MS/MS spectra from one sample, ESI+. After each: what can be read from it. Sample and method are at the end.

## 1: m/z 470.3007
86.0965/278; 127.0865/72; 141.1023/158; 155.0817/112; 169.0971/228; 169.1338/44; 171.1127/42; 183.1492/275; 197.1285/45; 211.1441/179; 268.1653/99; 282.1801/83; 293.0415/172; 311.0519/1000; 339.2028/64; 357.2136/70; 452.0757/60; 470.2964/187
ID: Fragments with one fitting formula: 155.0817 C7H11N2O2+, 141.1023 C7H13N2O+, 127.0865 C6H11N2O+, 86.0965 C5H12N+. Elutes at 3.6 min.

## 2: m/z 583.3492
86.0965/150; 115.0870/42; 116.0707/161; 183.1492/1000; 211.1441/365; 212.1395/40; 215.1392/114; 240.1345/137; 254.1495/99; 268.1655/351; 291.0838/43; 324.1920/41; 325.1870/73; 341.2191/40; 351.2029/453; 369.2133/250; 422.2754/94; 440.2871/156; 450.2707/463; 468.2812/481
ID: Fragments with one fitting formula: 116.0707 C5H10NO2+, 86.0965 C5H12N+. Elutes at 3.6 min.

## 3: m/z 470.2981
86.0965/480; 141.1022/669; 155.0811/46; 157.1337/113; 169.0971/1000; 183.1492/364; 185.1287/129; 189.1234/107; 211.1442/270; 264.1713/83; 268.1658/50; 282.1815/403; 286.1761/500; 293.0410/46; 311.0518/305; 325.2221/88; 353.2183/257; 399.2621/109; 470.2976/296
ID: C22H40N5O6+; most likely C22H39N5O6 as [M+H]+. No structure assigned. Confidence 0.82. Elutes at 3.6 min.
Assigned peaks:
- 86.0965 C5H12N+
- 141.1022 C7H13N2O+
- 155.0811 C7H11N2O2+
- 157.1337 C8H17N2O+
- 169.0971 C8H13N2O2+
- 183.1492 C10H19N2O+
- 185.1287 C9H17N2O2+
- 189.1234 C8H17N2O3+
- 211.1442 C11H19N2O2+
- 264.1713 C14H22N3O2+
- 268.1658 C13H22N3O3+
- 282.1815 C14H24N3O3+
- 286.1761 C13H24N3O4+
- 325.2221 C16H29N4O3+
- 353.2183 C17H29N4O4+
- 470.2976 C22H40N5O6+ precursor

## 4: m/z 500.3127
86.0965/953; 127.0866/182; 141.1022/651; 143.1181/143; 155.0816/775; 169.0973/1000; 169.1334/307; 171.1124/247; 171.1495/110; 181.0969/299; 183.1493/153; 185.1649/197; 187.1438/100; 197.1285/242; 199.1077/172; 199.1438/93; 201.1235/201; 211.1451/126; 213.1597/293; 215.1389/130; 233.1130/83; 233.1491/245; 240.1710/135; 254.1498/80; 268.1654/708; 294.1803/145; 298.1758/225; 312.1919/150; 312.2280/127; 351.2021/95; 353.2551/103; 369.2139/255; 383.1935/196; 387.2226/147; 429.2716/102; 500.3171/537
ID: Formula candidates: C28H42N3O5+ (score 0.76, explains 92%). Top candidate: [M+H]+ of C28H41N3O5. Under C28H42N3O5+: fragments: 312.2280 C16H30N3O3+, 312.1919 C15H26N3O4+, 298.1758 C14H24N3O4+, 294.1803 C15H24N3O3+, 268.1654 C13H22N3O3+, 254.1498 C12H20N3O3+, 240.1710 C12H22N3O2+, 233.1491 C10H21N2O4+, 233.1130 C9H17N2O5+, 215.1389 C10H19N2O3+, 213.1597 C11H21N2O2+, 211.1451 C11H19N2O2+, 201.1235 C9H17N2O3+, 199.1438 C10H19N2O2+, 199.1077 C9H15N2O3+, 197.1285 C10H17N2O2+, 187.1438 C9H19N2O2+, 185.1649 C10H21N2O+, 183.1493 C10H19N2O+, 181.0969 C9H13N2O2+, 171.1495 C9H19N2O+, 171.1124 C8H15N2O2+, 169.1334 C9H17N2O+, 169.0973 C8H13N2O2+, 155.0816 C7H11N2O2+, 143.1181 C7H15N2O+, 141.1022 C7H13N2O+, 127.0866 C6H11N2O+, 86.0965 C5H12N+. Elutes at 3.7 min.

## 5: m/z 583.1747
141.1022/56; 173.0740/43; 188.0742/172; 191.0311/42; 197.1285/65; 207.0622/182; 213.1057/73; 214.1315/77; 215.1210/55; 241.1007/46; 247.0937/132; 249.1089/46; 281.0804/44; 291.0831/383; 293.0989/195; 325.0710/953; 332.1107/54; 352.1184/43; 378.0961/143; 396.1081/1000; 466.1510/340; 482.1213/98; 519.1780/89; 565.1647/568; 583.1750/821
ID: Formula candidates: C29H31N2O9S+ (score 0.49, explains 100%). Losses from the precursor: H2O to 565.1647. Fragments with one fitting formula: 141.1022 C7H13N2O+. Elutes at 3.8 min.

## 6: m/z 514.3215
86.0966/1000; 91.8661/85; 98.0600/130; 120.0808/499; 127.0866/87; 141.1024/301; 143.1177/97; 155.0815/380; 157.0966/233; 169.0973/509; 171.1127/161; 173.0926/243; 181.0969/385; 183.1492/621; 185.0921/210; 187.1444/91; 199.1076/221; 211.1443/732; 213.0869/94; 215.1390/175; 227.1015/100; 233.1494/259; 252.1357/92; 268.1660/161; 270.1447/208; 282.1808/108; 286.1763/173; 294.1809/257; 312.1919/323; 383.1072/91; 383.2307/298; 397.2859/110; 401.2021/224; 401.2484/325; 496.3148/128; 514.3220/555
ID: C24H44N5O7+; most likely C24H43N5O7 as [M+H]+. No structure assigned. Confidence 0.79. Elutes at 3.8 min.
Assigned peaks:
- 86.0966 C5H12N+
- 98.0600 C5H8NO+
- 120.0808 C8H10N+
- 127.0866 C6H11N2O+
- 141.1024 C7H13N2O+
- 143.1177 C7H15N2O+
- 155.0815 C7H11N2O2+
- 157.0966 C7H13N2O2+
- 169.0973 C8H13N2O2+
- 171.1127 C8H15N2O2+
- 173.0926 C7H13N2O3+
- 181.0969 C9H13N2O2+
- 183.1492 C10H19N2O+
- 185.0921 C8H13N2O3+
- 187.1444 C9H19N2O2+
- 199.1076 C9H15N2O3+
- 211.1443 C11H19N2O2+
- 213.0869 C9H13N2O4+
- 215.1390 C10H19N2O3+
- 227.1015 C8H13N5O3+•
- 233.1494 C10H21N2O4+
- 268.1660 C13H22N3O3+
- 270.1447 C12H20N3O4+
- 282.1808 C14H24N3O3+
- 286.1763 C13H24N3O4+
- 294.1809 C15H24N3O3+
- 312.1919 C15H26N3O4+
- 401.2021 C17H29N4O7+
- 496.3148 C24H42N5O6+
- 514.3220 C24H44N5O7+ precursor

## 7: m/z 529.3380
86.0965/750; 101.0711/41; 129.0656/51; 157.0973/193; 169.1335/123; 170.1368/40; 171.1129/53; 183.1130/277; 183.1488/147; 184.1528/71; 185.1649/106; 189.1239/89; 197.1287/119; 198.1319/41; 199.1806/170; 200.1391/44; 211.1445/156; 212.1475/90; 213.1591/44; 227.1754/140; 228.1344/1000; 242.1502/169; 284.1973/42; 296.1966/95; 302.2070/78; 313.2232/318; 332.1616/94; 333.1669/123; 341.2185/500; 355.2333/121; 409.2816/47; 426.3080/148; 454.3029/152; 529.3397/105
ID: Formula candidates: C29H45N4O5+ (score 0.12, explains 96%). Fragments with one fitting formula: 171.1129 C8H15N2O2+, 157.0973 C7H13N2O2+, 129.0656 C5H9N2O2+, 86.0965 C5H12N+. Elutes at 3.8 min.

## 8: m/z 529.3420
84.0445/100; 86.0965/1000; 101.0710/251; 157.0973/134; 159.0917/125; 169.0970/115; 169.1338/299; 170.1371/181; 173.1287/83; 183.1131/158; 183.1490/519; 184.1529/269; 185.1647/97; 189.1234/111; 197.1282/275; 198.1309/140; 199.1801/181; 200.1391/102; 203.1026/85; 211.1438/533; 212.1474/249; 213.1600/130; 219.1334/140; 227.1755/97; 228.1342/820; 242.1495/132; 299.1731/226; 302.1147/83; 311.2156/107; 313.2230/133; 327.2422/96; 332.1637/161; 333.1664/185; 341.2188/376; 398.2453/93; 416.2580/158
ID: Formula candidates: C26H49N4O5S+ (score 0.15, explains 87%). Fragments with one fitting formula: 173.1287 C8H17N2O2+, 169.1338 C9H17N2O+, 159.0917 C10H11N2+, 157.0973 C7H13N2O2+, 101.0710 C4H9N2O+, 86.0965 C5H12N+, 84.0445 C4H6NO+. Elutes at 3.8 min.

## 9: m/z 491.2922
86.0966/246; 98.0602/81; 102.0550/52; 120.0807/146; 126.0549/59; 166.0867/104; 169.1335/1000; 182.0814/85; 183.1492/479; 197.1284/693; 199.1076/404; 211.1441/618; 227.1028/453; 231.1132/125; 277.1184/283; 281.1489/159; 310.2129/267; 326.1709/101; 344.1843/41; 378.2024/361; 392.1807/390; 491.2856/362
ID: Formula candidates: C30H39N2O4+ (score 0.20, explains 85%); C27H43N2O4S+ (score 0.14, explains 94%). Fragments with one fitting formula: 126.0549 C6H8NO2+, 120.0807 C8H10N+, 102.0550 C4H8NO2+, 98.0602 C5H8NO+, 86.0966 C5H12N+. Elutes at 3.8 min.

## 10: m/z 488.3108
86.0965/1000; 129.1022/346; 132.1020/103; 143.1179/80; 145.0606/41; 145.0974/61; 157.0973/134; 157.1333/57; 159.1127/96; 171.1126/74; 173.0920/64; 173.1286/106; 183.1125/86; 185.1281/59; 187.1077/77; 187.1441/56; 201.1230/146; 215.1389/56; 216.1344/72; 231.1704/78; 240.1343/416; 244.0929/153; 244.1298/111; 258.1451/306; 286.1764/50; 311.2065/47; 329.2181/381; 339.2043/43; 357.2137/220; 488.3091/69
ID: Fragments with one fitting formula: 173.1286 C8H17N2O2+, 173.0920 C7H13N2O3+, 159.1127 C7H15N2O2+, 157.0973 C7H13N2O2+, 145.0974 C6H13N2O2+, 143.1179 C7H15N2O+, 132.1020 C6H14NO2+, 129.1022 C6H13N2O+, 86.0965 C5H12N+. Elutes at 3.9 min.

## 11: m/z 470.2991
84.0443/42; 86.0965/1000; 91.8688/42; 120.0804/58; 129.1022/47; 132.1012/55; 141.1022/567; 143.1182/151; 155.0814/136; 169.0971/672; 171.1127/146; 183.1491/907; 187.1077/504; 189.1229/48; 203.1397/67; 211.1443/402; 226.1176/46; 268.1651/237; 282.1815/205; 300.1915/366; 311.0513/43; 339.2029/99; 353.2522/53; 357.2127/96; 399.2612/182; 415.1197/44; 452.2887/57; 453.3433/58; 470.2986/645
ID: Ion formula probably C22H40N5O6+. Confidence 0.51. Elutes at 3.9 min.
Assigned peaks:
- 84.0443 C4H6NO+
- 86.0965 C5H12N+
- 120.0804 C8H10N+
- 129.1022 C6H13N2O+
- 132.1012 C6H14NO2+
- 141.1022 C7H13N2O+
- 143.1182 C7H15N2O+
- 155.0814 C7H11N2O2+
- 169.0971 C8H13N2O2+
- 171.1127 C8H15N2O2+
- 183.1491 C10H19N2O+
- 187.1077 C8H15N2O3+
- 189.1229 C8H17N2O3+
- 203.1397 C9H19N2O3+
- 211.1443 C11H19N2O2+
- 226.1176 C10H16N3O3+
- 268.1651 C13H22N3O3+
- 282.1815 C14H24N3O3+
- 300.1915 C14H26N3O4+
- 339.2029 C16H27N4O4+
- 357.2127 C16H29N4O5+
- 399.2612 C19H35N4O5+
- 452.2887 C22H38N5O5+
- 470.2986 C22H40N5O6+ precursor

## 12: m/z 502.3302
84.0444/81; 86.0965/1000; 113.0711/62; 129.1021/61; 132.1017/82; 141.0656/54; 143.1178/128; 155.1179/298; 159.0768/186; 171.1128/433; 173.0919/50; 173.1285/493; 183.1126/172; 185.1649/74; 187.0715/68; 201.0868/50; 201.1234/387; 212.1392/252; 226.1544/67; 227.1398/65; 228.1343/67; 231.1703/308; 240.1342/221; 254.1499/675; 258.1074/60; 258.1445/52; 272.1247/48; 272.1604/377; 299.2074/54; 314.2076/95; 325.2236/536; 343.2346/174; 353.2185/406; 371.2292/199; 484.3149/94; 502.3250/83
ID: Fragments with one fitting formula: 173.1285 C8H17N2O2+, 159.0768 C6H11N2O3+, 155.1179 C8H15N2O+, 143.1178 C7H15N2O+, 141.0656 C6H9N2O2+, 113.0711 C5H9N2O+, 86.0965 C5H12N+, 84.0444 C4H6NO+. Elutes at 3.9 min.

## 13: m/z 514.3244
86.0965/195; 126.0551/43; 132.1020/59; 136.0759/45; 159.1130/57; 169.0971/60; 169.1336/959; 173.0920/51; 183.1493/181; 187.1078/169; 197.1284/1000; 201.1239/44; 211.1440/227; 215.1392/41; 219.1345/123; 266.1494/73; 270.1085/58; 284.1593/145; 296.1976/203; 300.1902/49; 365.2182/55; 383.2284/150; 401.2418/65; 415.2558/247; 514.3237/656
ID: C24H44N5O7+; most likely C24H43N5O7 as [M+H]+. No structure assigned. A better scan would help confirm this. Confidence 0.75. Elutes at 3.9 min.
Assigned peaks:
- 86.0965 C5H12N+
- 126.0551 C6H8NO2+
- 132.1020 C6H14NO2+
- 136.0759 C8H10NO+
- 159.1130 C7H15N2O2+
- 169.0971 C8H13N2O2+
- 169.1336 C9H17N2O+
- 173.0920 C7H13N2O3+
- 183.1493 C10H19N2O+
- 187.1078 C8H15N2O3+
- 197.1284 C10H17N2O2+
- 201.1239 C9H17N2O3+
- 211.1440 C11H19N2O2+
- 215.1392 C10H19N2O3+
- 219.1345 C9H19N2O4+
- 266.1494 C13H20N3O3+
- 270.1085 C11H16N3O5+
- 284.1593 C13H22N3O4+
- 296.1976 C15H26N3O3+
- 365.2182 C18H29N4O4+
- 383.2284 C18H31N4O5+
- 415.2558 C19H35N4O6+
- 514.3237 C24H44N5O7+ precursor

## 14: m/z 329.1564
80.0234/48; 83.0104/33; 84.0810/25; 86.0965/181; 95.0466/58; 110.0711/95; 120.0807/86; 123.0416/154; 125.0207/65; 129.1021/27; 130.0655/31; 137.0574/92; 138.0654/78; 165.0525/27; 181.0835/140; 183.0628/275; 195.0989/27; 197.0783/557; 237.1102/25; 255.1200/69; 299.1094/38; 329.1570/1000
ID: Fragments with one fitting formula: 120.0807 C8H10N+, 110.0711 C5H8N3+, 86.0965 C5H12N+. Elutes at 4.0 min.

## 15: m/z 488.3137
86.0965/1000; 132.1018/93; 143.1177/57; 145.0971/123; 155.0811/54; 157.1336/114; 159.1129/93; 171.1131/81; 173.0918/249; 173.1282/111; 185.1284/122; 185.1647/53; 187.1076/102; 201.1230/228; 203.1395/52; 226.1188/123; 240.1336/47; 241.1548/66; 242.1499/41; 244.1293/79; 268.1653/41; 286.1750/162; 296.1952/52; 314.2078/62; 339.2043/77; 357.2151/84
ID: Fragments with one fitting formula: 173.0918 C7H13N2O3+, 171.1131 C8H15N2O2+, 159.1129 C7H15N2O2+, 157.1336 C8H17N2O+, 145.0971 C6H13N2O2+, 132.1018 C6H14NO2+, 86.0965 C5H12N+. Elutes at 4.0 min.

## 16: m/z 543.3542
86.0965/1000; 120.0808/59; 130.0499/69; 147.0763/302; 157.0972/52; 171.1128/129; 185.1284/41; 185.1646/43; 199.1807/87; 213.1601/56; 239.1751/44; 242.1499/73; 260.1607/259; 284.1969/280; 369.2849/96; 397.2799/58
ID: C25H47N6O7+; most likely C25H46N6O7 as [M+H]+. No structure assigned. Confidence 0.82. Elutes at 4.0 min.
Assigned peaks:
- 86.0965 C5H12N+
- 120.0808 C8H10N+
- 130.0499 C5H8NO3+
- 147.0763 C5H11N2O3+
- 157.0972 C7H13N2O2+
- 171.1128 C8H15N2O2+
- 185.1284 C9H17N2O2+
- 185.1646 C10H21N2O+
- 199.1807 C11H23N2O+
- 213.1601 C11H21N2O2+
- 239.1751 C13H23N2O2+
- 242.1499 C11H20N3O3+
- 260.1607 C11H22N3O4+
- 284.1969 C14H26N3O3+
- 369.2849 C19H37N4O3+
- 397.2799 C20H37N4O4+

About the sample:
Sample origin: Escherichia coli
MS platform: Q Exactive
Preparation in this study: Extracts of bacterial cultures analysed by LC-MS/MS on a Q Exactive for feature-based molecular networking.
Strain: Nissle
Study: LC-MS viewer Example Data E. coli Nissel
